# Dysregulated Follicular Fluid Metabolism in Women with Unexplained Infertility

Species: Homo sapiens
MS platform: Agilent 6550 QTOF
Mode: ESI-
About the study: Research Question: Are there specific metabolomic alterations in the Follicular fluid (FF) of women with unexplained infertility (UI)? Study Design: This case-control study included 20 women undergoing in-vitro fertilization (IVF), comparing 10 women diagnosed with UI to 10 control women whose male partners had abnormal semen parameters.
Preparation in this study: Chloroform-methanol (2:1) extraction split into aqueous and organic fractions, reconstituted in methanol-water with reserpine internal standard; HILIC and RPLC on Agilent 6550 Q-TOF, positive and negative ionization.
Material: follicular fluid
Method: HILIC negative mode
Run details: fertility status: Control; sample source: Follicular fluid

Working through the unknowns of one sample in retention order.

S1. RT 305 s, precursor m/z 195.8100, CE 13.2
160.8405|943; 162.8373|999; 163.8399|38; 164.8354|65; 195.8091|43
Reads as inorganic or metal-containing ion. Confidence 0.80.

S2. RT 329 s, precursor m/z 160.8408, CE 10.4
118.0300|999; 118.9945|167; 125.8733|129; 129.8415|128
Reads as inorganic or metal-containing ion. A better scan would help confirm this. Confidence 0.76.

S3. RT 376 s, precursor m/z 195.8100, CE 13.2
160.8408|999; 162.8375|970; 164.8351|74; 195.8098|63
Reads as inorganic or metal-containing ion. Confidence 0.80.

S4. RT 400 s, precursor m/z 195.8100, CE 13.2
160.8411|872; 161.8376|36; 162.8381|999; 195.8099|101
Reads as inorganic or metal-containing ion. Confidence 0.80.

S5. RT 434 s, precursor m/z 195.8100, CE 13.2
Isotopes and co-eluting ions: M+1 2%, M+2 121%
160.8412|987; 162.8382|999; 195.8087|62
Reads as inorganic or metal-containing ion. Confidence 0.80.

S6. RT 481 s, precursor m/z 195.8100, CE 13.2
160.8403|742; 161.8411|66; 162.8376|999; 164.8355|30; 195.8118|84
Reads as inorganic or metal-containing ion. Confidence 0.80.

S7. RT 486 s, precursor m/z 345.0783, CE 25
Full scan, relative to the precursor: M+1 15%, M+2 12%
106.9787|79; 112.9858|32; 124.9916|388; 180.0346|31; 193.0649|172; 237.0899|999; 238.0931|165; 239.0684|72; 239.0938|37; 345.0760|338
Likely formula C10H22N2O7S2 ([M-H]-, ion C10H21N2O7S2-). Confidence 0.82.
Chance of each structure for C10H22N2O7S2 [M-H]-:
O=S(=O)(O)CCOS(=O)(=O)CCN1CCN(CCO)CC1 0.40
none of these 0.60
Peak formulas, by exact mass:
237.0899 C8H17N2O4S-
239.0684 C7H15N2O5S-
345.0760 precursor

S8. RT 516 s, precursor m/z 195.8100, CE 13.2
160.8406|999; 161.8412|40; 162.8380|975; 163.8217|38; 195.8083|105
Reads as inorganic or metal-containing ion. Confidence 0.80.

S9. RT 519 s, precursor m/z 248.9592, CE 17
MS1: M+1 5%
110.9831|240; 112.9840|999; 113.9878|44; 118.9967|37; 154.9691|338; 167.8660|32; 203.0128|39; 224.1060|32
Reads as inorganic or metal-containing ion. Confidence 0.80.

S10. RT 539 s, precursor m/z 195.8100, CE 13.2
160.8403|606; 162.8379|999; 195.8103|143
Reads as inorganic or metal-containing ion. Confidence 0.80.

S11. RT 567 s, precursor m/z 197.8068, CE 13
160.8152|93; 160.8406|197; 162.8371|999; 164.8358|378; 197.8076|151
Reads as inorganic or metal-containing ion. Confidence 0.80.

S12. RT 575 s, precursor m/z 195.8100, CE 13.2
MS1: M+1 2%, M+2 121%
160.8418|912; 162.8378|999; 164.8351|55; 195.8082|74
Reads as inorganic or metal-containing ion. Confidence 0.80.

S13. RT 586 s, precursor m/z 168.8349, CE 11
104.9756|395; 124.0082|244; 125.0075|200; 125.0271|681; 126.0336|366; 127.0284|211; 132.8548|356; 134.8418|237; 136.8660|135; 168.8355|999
Reads as inorganic or metal-containing ion. A better scan would help confirm this. Confidence 0.78.

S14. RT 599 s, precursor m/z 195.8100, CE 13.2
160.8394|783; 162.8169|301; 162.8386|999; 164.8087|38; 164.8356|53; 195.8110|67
Reads as inorganic or metal-containing ion. Confidence 0.80.

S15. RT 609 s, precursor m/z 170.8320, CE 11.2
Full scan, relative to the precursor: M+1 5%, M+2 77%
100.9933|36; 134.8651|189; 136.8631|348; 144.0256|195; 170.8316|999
Reads as inorganic or metal-containing ion. Confidence 0.80.

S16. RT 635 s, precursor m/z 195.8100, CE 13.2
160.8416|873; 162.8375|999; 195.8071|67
Reads as inorganic or metal-containing ion. Confidence 0.80.

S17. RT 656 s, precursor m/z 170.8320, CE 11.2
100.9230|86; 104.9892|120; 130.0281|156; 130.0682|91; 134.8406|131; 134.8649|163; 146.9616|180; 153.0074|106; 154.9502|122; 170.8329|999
Reads as inorganic or metal-containing ion. A better scan would help confirm this. Confidence 0.78.

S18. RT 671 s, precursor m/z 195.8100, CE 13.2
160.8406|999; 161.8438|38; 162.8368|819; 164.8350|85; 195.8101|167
Reads as inorganic or metal-containing ion. Confidence 0.80.

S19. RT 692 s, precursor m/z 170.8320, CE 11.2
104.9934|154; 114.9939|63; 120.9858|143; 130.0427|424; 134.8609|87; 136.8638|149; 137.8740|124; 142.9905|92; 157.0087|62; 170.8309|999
Reads as inorganic or metal-containing ion. A better scan would help confirm this. Confidence 0.78.

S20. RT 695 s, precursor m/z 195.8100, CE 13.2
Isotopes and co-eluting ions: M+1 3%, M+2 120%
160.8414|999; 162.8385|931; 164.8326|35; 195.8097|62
Reads as inorganic or metal-containing ion. Confidence 0.80.

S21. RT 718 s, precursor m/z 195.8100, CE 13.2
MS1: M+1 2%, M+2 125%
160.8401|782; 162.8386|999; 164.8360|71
Reads as inorganic or metal-containing ion. Confidence 0.80.

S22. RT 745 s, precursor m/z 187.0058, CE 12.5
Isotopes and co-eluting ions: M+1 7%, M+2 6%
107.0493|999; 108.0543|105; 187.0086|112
Likely formula C7H8O4S ([M-H]-, ion C7H7O4S-). A better scan would help confirm this. Confidence 0.89.
Chance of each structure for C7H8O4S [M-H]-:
p-Cresol sulfate, Cc1ccc(OS(=O)(=O)O)cc1 0.09
3-hydroxysulfanyl-5-methylbenzene-1,2,4-triol, Cc1cc(O)c(O)c(SO)c1O 0.03
none of these 0.88
Peak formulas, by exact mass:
107.0493 C7H7O- (loss of SO3)

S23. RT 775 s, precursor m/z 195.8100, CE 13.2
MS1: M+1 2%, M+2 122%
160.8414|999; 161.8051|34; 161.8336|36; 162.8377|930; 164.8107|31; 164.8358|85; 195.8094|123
Reads as inorganic or metal-containing ion. Confidence 0.80.

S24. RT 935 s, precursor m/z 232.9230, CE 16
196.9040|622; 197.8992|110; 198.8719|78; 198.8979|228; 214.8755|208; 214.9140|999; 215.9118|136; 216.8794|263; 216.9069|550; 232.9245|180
Reads as inorganic or metal-containing ion. Confidence 0.80.

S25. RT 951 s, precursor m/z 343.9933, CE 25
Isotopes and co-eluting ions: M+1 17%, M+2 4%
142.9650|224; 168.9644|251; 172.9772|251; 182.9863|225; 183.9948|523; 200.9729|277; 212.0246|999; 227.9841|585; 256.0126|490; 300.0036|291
Losses from the precursor: CO2 to 300.0036. Candidate ion formulas, none certain: C7H11N3O9PS- 0.12. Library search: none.

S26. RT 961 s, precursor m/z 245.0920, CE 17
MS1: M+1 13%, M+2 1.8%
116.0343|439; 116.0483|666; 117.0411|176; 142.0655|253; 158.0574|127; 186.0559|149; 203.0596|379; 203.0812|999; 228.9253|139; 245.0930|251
Ion formula C13H13N2O3-; adduct and structure open. A better scan would help confirm this.

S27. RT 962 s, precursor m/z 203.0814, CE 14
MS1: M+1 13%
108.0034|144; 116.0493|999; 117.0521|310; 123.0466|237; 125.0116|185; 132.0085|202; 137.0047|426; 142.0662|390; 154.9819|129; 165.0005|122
Likely formula C11H12N2O2 ([M-H]-, ion C11H11N2O2-).

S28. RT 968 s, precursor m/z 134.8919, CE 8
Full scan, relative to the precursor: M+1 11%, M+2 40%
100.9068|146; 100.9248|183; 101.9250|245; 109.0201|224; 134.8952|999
Reads as inorganic or metal-containing ion. A better scan would help confirm this. Confidence 0.78.

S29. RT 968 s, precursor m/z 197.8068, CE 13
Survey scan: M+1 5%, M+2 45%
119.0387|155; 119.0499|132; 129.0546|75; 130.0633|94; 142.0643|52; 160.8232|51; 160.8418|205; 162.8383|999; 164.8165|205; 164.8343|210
Reads as inorganic or metal-containing ion. A better scan would help confirm this. Confidence 0.78.

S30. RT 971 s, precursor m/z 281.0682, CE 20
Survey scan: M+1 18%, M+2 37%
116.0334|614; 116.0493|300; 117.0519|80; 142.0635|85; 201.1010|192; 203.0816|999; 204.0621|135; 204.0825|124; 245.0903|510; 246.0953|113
Likely formula C13H14N2O3 ([M+Cl]-, ion C13H14ClN2O3-). Another ion of the same compound would help confirm this. Confidence 0.89.
Peak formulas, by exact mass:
116.0334 C4H6NO3-
116.0493 C8H6N-
201.1010 C12H13N2O- (loss of CHClO2)
203.0816 C11H11N2O2- (loss of C2H3ClO)
245.0903 C13H13N2O3- (loss of HCl)
